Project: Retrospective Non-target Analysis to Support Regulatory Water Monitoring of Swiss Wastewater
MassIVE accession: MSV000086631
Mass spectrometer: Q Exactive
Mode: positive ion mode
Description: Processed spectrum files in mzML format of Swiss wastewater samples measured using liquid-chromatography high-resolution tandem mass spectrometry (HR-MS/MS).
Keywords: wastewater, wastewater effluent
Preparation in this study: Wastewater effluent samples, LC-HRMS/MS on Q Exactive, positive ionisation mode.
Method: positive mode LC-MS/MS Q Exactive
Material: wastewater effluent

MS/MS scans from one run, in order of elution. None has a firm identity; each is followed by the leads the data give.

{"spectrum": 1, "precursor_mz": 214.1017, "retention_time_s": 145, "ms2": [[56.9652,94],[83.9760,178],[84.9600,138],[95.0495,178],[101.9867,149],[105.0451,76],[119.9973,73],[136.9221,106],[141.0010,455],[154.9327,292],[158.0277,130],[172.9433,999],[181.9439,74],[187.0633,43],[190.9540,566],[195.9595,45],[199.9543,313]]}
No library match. No confident formula. Low-mass fragments fit 95.0495 C6H7O+.

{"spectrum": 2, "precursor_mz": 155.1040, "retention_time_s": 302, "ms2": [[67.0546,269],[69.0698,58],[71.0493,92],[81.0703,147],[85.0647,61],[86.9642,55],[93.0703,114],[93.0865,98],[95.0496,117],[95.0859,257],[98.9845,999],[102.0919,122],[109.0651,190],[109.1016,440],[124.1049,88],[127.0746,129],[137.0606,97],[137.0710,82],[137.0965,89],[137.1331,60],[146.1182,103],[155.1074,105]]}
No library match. No confident formula. Low-mass fragments fit 109.0651 C7H9O+, 102.0919 C5H12NO+, 95.0496 C6H7O+, 85.0647 C5H9O+, 81.0703 C6H9+.

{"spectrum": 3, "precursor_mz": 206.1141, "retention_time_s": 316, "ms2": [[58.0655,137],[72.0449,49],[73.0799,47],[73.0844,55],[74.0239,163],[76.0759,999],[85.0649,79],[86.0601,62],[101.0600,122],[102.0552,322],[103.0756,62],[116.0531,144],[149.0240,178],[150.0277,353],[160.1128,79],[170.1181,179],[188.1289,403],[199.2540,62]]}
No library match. No confident formula. Low-mass fragments fit 170.1181 C9H16NO2+, 103.0756 C5H11O2+, 102.0552 C4H8NO2+, 101.0600 C5H9O2+, 86.0601 C4H8NO+, 85.0649 C5H9O+, 76.0759 C3H10NO+, 74.0239 C2H4NO2+, 58.0655 C3H8N+.

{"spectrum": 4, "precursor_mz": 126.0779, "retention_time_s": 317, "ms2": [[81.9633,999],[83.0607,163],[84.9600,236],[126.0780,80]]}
Ion formula probably C4H8N5+. This scan alone may not settle the call. Some main peaks are unassigned, so the spectrum may be mixed.

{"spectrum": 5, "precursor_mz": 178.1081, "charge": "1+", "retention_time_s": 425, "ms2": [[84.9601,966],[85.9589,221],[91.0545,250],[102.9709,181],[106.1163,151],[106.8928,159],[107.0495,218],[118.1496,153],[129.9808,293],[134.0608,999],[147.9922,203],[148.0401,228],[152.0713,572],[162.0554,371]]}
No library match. No confident formula.

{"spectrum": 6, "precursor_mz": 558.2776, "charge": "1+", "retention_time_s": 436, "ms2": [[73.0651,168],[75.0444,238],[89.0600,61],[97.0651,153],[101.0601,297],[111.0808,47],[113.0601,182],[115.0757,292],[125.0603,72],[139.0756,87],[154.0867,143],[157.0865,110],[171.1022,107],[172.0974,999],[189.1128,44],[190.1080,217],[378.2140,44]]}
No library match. Formula candidates: C23H44NO14+, score 0.73. Top candidate: [M+NH4]+ of C23H40O14. Assuming C23H44NO14+: fragments: 378.2140 C17H32NO8+, 190.1080 C8H16NO4+, 189.1128 C9H17O4+, 172.0974 C8H14NO3+, 171.1022 C9H15O3+, 157.0865 C8H13O3+, 154.0867 C8H12NO2+, 139.0756 C8H11O2+, 125.0603 C7H9O2+, 115.0757 C6H11O2+, 113.0601 C6H9O2+, 111.0808 C7H11O+, 101.0601 C5H9O2+, 97.0651 C6H9O+, 89.0600 C4H9O2+, 75.0444 C3H7O2+, 73.0651 C4H9O+.

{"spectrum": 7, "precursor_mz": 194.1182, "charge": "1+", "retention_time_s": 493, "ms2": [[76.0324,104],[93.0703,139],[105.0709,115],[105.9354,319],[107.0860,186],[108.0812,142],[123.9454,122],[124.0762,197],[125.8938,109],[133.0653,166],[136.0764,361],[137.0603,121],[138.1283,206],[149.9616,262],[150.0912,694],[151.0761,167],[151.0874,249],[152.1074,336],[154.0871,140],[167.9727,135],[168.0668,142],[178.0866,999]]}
Ion formula probably C11H16NO2+. (p = 0.85).
Peak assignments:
  93.0703 C7H9+
  105.0709 C8H9+ (loss of C3H7NO2)
  107.0860 C8H11+ (loss of C3H5NO2)
  108.0812 C7H10N+ (loss of C4H6O2)
  124.0762 C7H10NO+ (loss of C4H6O)
  133.0653 C9H9O+ (loss of C2H7NO)
  136.0764 C8H10NO+ (loss of C3H6O)
  137.0603 C8H9O2+ (loss of C3H7N)
  138.1283 C9H16N+ (loss of C2O2)
  150.0912 C9H12NO+ (loss of C2H4O)
  151.0761 C9H11O2+ (loss of C2H5N)
  152.1074 C9H14NO+ (loss of C2H2O)
  154.0871 C8H12NO2+ (loss of C3H4)
  178.0866 C10H12NO2+ (loss of CH4)

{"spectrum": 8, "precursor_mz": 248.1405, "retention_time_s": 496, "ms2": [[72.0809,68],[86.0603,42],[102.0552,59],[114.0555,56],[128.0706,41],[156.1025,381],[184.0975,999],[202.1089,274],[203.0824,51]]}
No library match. No confident formula. Low-mass fragments fit 156.1025 C8H14NO2+, 114.0555 C5H8NO2+, 102.0552 C4H8NO2+, 72.0809 C4H10N+.

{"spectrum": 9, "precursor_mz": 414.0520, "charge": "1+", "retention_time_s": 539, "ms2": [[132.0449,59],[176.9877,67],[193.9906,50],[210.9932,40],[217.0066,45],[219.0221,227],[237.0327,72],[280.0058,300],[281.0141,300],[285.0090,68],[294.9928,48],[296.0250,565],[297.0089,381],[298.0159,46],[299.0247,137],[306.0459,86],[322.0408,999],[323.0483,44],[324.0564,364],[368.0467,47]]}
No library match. Formula candidates: C18H18Cl2NO6+, score 0.36.

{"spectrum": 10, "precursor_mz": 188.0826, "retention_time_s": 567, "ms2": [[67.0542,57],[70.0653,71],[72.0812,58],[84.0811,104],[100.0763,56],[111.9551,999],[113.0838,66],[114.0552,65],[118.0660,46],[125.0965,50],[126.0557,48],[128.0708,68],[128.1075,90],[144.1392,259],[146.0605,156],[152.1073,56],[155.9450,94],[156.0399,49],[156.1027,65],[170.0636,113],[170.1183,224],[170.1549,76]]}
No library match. No confident formula. Low-mass fragments fit 152.1073 C9H14NO+, 128.1075 C7H14NO+, 100.0763 C5H10NO+, 84.0811 C5H10N+, 72.0812 C4H10N+, 70.0653 C4H8N+, 67.0542 C5H7+.

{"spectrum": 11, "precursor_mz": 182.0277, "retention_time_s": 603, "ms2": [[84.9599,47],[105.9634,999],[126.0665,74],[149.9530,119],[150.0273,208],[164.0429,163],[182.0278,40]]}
Likely calcium adduct ion: CaC2H12N3O2S+. (p = 0.58)

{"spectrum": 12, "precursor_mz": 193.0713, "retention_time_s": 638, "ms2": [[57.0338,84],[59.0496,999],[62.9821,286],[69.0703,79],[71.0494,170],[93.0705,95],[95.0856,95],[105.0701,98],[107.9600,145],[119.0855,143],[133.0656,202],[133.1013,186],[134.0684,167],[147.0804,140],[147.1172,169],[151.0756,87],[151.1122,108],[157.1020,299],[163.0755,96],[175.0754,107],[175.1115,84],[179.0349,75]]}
Likely formula C7H12O6 ([M+H]+, ion C7H13O6+).

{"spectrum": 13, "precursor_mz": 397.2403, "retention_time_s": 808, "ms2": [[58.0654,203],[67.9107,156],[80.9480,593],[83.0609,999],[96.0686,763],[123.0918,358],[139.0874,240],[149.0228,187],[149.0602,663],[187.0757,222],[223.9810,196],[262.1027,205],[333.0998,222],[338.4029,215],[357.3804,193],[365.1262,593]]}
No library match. No confident formula. Low-mass fragments fit 139.0874 C7H11N2O+, 123.0918 C7H11N2+, 83.0609 C4H7N2+, 58.0654 C3H8N+.

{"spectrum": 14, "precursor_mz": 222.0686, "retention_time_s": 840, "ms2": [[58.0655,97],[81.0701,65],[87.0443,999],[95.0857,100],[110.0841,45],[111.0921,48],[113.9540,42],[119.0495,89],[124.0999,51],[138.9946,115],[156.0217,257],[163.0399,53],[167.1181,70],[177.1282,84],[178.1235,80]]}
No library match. No confident formula. Low-mass fragments fit 95.0857 C7H11+, 81.0701 C6H9+, 58.0655 C3H8N+.

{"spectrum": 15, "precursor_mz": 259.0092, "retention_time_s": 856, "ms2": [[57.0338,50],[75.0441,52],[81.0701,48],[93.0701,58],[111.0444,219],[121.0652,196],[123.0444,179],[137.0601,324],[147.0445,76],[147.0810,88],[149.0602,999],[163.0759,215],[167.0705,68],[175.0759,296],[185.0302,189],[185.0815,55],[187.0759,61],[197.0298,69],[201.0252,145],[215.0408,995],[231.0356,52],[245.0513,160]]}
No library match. No confident formula. Low-mass fragments fit 57.0338 C3H5O+.

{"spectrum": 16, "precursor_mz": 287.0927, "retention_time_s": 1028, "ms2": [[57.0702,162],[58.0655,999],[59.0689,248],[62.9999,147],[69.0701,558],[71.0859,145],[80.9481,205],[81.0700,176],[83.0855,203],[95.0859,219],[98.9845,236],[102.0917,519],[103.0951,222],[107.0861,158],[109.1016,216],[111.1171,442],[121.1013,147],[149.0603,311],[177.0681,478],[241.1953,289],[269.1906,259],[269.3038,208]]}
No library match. No confident formula. Low-mass fragments fit 121.1013 C9H13+, 107.0861 C8H11+, 102.0917 C5H12NO+, 83.0855 C6H11+, 81.0700 C6H9+, 71.0859 C5H11+, 69.0701 C5H9+, 58.0655 C3H8N+, 57.0702 C4H9+.
